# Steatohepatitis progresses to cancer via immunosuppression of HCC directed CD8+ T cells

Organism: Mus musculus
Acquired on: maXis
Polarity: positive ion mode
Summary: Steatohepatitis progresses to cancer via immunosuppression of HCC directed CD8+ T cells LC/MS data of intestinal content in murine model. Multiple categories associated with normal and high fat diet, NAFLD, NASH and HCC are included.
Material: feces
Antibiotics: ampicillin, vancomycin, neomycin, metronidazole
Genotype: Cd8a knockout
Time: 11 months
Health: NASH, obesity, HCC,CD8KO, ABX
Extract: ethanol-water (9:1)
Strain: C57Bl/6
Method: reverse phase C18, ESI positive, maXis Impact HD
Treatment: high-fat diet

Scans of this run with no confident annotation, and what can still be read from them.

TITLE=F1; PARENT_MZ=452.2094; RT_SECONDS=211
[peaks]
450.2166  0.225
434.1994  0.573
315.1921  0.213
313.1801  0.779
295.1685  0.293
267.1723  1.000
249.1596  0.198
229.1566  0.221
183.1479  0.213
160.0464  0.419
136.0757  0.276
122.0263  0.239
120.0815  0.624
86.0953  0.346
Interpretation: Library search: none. Formula: undetermined. Mass differences fit H2O to 434.1994. Small ions: 86.0953 C5H12N+.

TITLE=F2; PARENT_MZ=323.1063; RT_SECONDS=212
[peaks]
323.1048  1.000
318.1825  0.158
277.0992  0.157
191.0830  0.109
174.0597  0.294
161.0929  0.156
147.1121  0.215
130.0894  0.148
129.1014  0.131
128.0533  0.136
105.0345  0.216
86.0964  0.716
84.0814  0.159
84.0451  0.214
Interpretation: Tentative composition C15H19N2O4S+. A better scan would help confirm this. (p = 0.73).
Assigned peaks: 84.0451 C4H6NO+; 84.0814 C5H10N+; 86.0964 C5H12N+; 105.0345 C7H5O+; 128.0533 C6H10NS+; 129.1014 C6H13N2O+; 161.0929 C6H13N2O3+; 174.0597 C7H12NO2S+; 277.0992 C14H17N2O2S+ (loss of CH2O2); 323.1048 C15H19N2O4S+ (precursor)

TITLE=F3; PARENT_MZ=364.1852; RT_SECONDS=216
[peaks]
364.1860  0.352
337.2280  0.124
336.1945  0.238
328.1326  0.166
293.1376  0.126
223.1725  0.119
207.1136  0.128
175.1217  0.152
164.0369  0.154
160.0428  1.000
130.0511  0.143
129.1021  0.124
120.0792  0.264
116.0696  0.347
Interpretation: Tentative composition C18H26N3O5+. A better scan would help confirm this.

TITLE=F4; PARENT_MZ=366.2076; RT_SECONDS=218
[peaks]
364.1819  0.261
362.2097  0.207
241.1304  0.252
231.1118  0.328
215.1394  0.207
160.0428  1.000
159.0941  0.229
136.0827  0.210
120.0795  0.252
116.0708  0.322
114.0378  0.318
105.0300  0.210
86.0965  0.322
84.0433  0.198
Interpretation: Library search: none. Formula: undetermined. Small ions: 116.0708 C5H10NO2+, 86.0965 C5H12N+.

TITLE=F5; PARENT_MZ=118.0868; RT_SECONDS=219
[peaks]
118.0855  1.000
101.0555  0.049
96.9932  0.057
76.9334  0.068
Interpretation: Tentative composition C5H12NO2+.

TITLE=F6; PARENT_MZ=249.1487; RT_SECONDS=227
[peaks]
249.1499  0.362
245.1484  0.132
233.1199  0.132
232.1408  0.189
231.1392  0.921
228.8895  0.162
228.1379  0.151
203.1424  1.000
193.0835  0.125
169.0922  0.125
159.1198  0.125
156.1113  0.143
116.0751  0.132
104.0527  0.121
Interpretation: Composition C15H21O3+; not identified further.

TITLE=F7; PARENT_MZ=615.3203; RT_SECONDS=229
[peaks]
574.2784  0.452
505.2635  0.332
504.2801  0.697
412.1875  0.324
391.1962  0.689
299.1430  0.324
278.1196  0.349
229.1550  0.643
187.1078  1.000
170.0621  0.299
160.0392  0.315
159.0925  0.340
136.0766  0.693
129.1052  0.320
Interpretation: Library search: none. Formula: undetermined.

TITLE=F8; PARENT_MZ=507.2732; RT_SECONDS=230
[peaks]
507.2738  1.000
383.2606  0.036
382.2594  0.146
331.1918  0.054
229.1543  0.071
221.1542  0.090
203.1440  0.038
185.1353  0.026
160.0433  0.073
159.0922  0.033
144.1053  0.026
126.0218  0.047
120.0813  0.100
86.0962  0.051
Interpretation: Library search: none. Formula: undetermined. Small ions: 120.0813 C8H10N+, 86.0962 C5H12N+.

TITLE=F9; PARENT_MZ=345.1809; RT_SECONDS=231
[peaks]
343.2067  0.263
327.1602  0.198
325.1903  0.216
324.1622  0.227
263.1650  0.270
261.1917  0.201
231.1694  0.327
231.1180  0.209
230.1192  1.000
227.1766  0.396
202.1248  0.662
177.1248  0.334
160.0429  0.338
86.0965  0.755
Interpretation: Tentative composition C19H25N2O4+. A better scan would help confirm this.

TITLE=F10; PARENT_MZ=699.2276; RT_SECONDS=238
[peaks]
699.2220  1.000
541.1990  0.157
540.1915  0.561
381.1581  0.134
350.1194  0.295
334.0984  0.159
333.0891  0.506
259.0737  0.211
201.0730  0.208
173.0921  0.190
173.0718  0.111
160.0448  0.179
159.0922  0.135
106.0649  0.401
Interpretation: Tentative composition C32H39N6O8S2+. (p = 0.73).
Assigned peaks: 106.0649 C7H8N+; 159.0922 C10H11N2+; 173.0718 C10H9N2O+; 173.0921 C7H13N2O3+; 699.2220 C32H39N6O8S2+ (precursor)

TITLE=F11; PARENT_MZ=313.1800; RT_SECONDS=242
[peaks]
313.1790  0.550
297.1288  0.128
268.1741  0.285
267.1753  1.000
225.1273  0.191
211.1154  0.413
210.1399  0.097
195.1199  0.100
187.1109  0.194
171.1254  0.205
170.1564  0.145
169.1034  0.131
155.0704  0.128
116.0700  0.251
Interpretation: Ion C20H25O3+, likely [M+H]+ of C20H24O3; structure open.

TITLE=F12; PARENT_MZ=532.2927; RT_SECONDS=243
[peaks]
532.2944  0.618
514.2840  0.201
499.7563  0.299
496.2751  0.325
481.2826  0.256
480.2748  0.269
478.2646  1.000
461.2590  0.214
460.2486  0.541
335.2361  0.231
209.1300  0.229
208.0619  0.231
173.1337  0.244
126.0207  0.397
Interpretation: Ion C26H46NO8S+, likely [M+H]+ of C26H45NO8S; structure open. Class: Steroids and steroid derivatives. (p = 0.86).
Assigned peaks: 126.0207 C2H8NO3S+; 173.1337 C13H17+; 335.2361 C24H31O+; 461.2590 C23H41O7S+ (loss of C3H5NO); 478.2646 C26H40NO5S+ (loss of 3 H2O); 496.2751 C26H42NO6S+ (loss of 2 H2O); 514.2840 C26H44NO7S+ (loss of H2O); 532.2944 C26H46NO8S+ (precursor)

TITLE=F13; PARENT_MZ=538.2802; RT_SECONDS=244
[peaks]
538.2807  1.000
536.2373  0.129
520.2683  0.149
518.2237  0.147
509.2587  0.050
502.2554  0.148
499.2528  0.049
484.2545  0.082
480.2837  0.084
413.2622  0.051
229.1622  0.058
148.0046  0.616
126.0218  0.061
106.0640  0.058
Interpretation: Ion C26H45NNaO7S+, likely [M+Na]+ of C26H45NO7S; structure open. Class: Steroids and steroid derivatives. (p = 0.90).
Ranked candidates for C26H45NO7S [M+Na]+: 0.30 taurohyocholic acid, CC(CCC(=O)NCCS(=O)(=O)O)C1CCC2C3C(O)C(O)C4CC(O)CCC4(C)C3CCC12C; 0.04 CC(CCC(=O)NCCS(=O)(=O)O)C1CCC2C3C(O)CC4CC(O)CCC4(C)C3C(O)CC12C; 0.04 CC(CCC(=O)NCCS(=O)(=O)O)C1CCC2C3CC(O)C4CC(O)CCC4(C)C3CC(O)C12C; 0.62 not listed
Assigned peaks: 126.0218 C2H8NO3S+; 229.1622 C13H25OS+; 413.2622 C24H38NaO4+; 509.2587 C25H42NaO7S+ (loss of CH3N); 520.2683 C26H43NNaO6S+ (loss of H2O); 538.2807 C26H45NNaO7S+ (precursor)

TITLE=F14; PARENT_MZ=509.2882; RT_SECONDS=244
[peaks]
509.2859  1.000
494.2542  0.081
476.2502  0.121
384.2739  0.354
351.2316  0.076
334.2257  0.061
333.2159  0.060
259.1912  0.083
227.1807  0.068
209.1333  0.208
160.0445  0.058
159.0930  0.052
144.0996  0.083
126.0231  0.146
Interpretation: Ion C23H45N2O8S+, likely [M+H]+ of C23H44N2O8S; structure open. A better scan would help confirm this. (p = 0.81).
Ranked candidates for C23H44N2O8S [M+H]+: 0.15 C[N+](C)(C)CC(CC(=O)[O-])OC(=O)CCCCCCCCCCCCC(=O)NCCS(=O)(=O)O (in silico); 0.85 not listed
Assigned peaks: 126.0231 C2H8NO3S+; 159.0930 C10H11N2+; 259.1912 C14H27O4+; 334.2257 C16H32NO6+; 384.2739 C21H38NO5+; 509.2859 C23H45N2O8S+ (precursor)

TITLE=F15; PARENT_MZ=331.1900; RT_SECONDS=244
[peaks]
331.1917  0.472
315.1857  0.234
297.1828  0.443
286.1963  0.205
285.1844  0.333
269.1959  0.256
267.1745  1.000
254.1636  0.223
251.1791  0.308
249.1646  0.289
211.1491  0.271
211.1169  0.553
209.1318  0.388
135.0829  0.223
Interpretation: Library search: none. Formula: undetermined. Mass differences fit CH2O2 to 285.1844, CH2O2 + H2O to 267.1745.

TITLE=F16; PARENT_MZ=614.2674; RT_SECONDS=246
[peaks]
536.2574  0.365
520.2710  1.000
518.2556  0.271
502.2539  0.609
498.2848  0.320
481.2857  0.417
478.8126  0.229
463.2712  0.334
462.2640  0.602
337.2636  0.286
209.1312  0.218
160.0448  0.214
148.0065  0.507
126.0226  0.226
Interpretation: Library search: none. Formula: undetermined.

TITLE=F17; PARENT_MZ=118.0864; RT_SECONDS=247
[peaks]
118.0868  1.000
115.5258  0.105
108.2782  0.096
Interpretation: Tentative composition C5H12NO2+. A better scan would help confirm this.

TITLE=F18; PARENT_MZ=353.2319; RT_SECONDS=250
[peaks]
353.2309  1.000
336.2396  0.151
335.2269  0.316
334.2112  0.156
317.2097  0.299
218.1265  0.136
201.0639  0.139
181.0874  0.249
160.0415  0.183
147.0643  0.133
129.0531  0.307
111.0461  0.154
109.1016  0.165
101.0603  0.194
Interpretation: Tentative composition C20H33O5+.

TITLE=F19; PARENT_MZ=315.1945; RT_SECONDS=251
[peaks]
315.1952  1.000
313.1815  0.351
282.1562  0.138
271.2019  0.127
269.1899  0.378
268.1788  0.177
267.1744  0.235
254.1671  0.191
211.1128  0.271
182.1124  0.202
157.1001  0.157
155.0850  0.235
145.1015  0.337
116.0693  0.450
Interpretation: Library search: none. Formula: undetermined. Mass differences fit CH2O2 to 269.1899. Small ions: 145.1015 C11H13+.

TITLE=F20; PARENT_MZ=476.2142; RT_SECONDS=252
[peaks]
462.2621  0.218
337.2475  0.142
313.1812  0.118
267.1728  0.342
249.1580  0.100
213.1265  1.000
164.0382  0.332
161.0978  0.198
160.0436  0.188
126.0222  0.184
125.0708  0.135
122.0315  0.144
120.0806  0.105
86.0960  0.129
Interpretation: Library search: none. Formula: undetermined. Small ions: 86.0960 C5H12N+.

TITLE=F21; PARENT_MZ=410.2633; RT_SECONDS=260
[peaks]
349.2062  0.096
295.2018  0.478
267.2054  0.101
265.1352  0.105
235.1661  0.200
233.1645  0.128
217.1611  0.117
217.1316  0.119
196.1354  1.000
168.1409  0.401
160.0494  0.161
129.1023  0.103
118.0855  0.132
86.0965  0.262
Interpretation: Ion C21H36N3O5+, likely [M+H]+ of C21H35N3O5; structure open. Class: Carboxylic acids and derivatives. A better scan would help confirm this. (p = 0.90).
Assigned peaks: 86.0965 C5H12N+; 118.0855 C5H12NO2+; 129.1023 C6H13N2O+; 160.0494 C8H6N3O+; 217.1316 C13H17N2O+; 233.1645 C14H21N2O+; 235.1661 C10H23N2O4+; 267.2054 C15H27N2O2+; 295.2018 C16H27N2O3+

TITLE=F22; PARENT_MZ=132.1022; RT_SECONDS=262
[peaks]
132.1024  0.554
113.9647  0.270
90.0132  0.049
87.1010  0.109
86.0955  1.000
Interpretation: [M+H]+ of C6H13NO2; a weak lead is Leucine, CC(C)CC(N)C(=O)O or something close to it. Class: Carboxylic acids and derivatives. (p = 0.61).
Ranked candidates for C6H13NO2 [M+H]+: 0.61 Leucine, CC(C)CC(N)C(=O)O; 0.07 Isoleucine, CCC(C)C(N)C(=O)O; 0.32 not listed
Assigned peaks: 86.0955 C5H12N+ (loss of CH2O2); 132.1024 C6H14NO2+ (precursor)

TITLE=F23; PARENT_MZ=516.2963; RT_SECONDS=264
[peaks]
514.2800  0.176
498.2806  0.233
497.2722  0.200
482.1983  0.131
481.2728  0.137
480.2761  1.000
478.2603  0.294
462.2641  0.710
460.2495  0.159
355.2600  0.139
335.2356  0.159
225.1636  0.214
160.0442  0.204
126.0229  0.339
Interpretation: Tentative composition C26H46NO7S+. Class: Steroids and steroid derivatives. (p = 0.75).
Assigned peaks: 126.0229 C2H8NO3S+; 160.0442 C6H10NO2S+; 225.1636 C17H21+; 335.2356 C24H31O+; 355.2600 C24H35O2+; 480.2761 C26H42NO5S+ (loss of 2 H2O)

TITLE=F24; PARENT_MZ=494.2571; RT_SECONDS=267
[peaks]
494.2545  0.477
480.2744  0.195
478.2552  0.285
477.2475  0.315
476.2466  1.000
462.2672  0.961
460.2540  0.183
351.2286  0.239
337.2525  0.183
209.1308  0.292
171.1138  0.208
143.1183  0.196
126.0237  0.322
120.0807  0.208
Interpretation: Tentative composition C26H40NO6S+. A better scan would help confirm this.

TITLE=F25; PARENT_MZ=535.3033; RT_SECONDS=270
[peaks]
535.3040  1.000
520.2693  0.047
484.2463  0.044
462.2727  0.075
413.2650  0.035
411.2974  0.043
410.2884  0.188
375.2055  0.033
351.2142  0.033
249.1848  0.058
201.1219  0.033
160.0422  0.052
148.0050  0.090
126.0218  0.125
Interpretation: Tentative composition C25H47N2O8S+. A better scan would help confirm this. (p = 0.72).
Ranked candidates for C25H46N2O8S [M+H]+: 0.13 C[N+](C)(C)CC(CC(=O)[O-])OC(=O)CCCCCCCC=CCCCCCC(=O)NCCS(=O)(=O)O (in silico); 0.87 not listed
Assigned peaks: 126.0218 C2H8NO3S+; 148.0050 C4H6NO3S+; 160.0422 C6H10NO2S+; 201.1219 C9H17N2O3+; 249.1848 C16H25O2+; 410.2884 C23H40NO5+; 411.2974 C20H43O8+; 535.3040 C25H47N2O8S+ (precursor)

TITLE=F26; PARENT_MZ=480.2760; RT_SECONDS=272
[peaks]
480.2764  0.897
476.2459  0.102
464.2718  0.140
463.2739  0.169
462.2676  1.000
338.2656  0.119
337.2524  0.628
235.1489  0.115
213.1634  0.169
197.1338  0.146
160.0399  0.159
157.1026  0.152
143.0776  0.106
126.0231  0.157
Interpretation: Tentative composition C26H42NO5S+. Class: Steroids and steroid derivatives. (p = 0.83).
Assigned peaks: 126.0231 C2H8NO3S+; 157.1026 C12H13+; 160.0399 C9H6NO2+; 213.1634 C16H21+; 338.2656 C20H36NO3+; 462.2676 C26H40NO4S+ (loss of H2O); 480.2764 C26H42NO5S+ (precursor)

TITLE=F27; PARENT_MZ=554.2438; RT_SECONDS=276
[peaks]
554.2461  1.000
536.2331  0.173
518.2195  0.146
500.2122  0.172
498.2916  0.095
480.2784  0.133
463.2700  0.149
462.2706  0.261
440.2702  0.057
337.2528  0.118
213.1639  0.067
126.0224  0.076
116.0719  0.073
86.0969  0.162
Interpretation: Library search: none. Formula: undetermined. Mass differences fit H2O to 536.2331, 2 H2O to 518.2195, 3 H2O to 500.2122. Small ions: 116.0719 C5H10NO2+, 86.0969 C5H12N+.

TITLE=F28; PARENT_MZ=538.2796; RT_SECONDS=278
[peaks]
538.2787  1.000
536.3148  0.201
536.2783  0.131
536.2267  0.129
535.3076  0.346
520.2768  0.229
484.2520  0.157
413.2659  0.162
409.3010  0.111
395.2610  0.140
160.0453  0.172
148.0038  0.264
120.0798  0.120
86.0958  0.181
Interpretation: Tentative composition C26H45NNaO7S+. Class: Steroids and steroid derivatives. (p = 0.69).
Assigned peaks: 86.0958 C5H12N+; 538.2787 C26H45NNaO7S+ (precursor)

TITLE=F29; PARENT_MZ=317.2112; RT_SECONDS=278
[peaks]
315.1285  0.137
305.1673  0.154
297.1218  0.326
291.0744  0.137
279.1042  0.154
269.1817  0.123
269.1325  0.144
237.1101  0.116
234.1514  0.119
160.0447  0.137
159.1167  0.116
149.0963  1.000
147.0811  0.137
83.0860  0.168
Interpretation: Ion C20H29O3+, likely [M+H]+ of C20H28O3; structure open. Some main peaks are unassigned, so the spectrum may be mixed.
